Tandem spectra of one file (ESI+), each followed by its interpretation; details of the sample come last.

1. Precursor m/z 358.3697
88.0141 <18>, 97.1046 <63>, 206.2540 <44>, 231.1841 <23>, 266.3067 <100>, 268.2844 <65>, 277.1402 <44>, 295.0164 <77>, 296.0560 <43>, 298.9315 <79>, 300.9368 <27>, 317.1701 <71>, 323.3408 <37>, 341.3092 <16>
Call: Ion formula C22H48NO2+; adduct and structure open. A better scan would help confirm this. Much of the strong signal is not assigned to this ion. It comes off at 0.1 min.

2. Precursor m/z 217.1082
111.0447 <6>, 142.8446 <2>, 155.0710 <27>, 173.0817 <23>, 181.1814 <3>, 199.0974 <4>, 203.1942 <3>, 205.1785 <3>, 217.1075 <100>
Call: Losses from the precursor: H2O to 199.0974. Formula candidates: C10H17O5+ (score 0.89, explains 70%). If right, neutral C10H16O5, [M+H]+. If C10H17O5+: assigned ions: 199.0974 C10H15O4+, 173.0817 C8H13O4+, 155.0710 C8H11O3+, 111.0447 C6H7O2+. It comes off at 0.1 min.

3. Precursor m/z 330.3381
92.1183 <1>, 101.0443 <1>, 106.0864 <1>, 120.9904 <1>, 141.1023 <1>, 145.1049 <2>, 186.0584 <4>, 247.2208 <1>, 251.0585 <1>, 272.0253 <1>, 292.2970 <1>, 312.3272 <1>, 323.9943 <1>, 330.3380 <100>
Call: Tentative composition C20H44NO2+. It comes off at 0.2 min.

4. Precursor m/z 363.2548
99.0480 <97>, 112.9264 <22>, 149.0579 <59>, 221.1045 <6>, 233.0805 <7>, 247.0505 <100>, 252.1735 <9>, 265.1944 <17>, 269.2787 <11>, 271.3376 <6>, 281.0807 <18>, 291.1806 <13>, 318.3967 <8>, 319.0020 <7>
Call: Tentative composition C22H35O4+. A better scan would help confirm this. Much of the strong signal is not assigned to this ion. It comes off at 0.3 min.

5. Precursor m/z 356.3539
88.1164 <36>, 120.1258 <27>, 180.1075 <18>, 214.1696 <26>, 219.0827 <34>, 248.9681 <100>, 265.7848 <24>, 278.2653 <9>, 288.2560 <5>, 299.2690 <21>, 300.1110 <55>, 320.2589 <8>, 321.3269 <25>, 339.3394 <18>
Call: Tentative composition C22H46NO2+. Much of the strong signal is not assigned to this ion. It comes off at 0.4 min.

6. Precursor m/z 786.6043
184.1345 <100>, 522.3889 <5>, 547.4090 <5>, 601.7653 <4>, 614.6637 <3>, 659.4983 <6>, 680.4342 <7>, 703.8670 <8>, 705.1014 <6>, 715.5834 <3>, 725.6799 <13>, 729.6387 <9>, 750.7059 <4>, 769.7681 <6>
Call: Tentative composition C44H85NO8P+. It comes off at 0.5 min.
Peaks: 184.1345 = C10H18NO2+

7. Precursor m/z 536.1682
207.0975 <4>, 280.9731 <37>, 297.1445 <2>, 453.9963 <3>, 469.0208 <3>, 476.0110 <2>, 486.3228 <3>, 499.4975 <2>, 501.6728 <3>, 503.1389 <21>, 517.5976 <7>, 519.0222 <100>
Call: Likely siloxane background ion. A better scan would help confirm this. It comes off at 0.5 min.

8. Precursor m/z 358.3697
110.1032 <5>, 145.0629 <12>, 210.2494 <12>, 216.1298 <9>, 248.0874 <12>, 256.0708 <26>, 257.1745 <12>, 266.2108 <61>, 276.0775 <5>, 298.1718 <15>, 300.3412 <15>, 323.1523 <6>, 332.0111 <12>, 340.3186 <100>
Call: Tentative composition C22H48NO2+. A better scan would help confirm this. Much of the strong signal is not assigned to this ion. It comes off at 0.8 min.

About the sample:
Source: Homo sapiens
Instrument: LTQ Orbitrap Velos
Preparation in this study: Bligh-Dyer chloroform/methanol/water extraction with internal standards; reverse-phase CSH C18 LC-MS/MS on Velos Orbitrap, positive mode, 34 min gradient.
Strain: HEK293T
Treatment: viral protein S plasmid
Time: 48 h
Material: cells
Title: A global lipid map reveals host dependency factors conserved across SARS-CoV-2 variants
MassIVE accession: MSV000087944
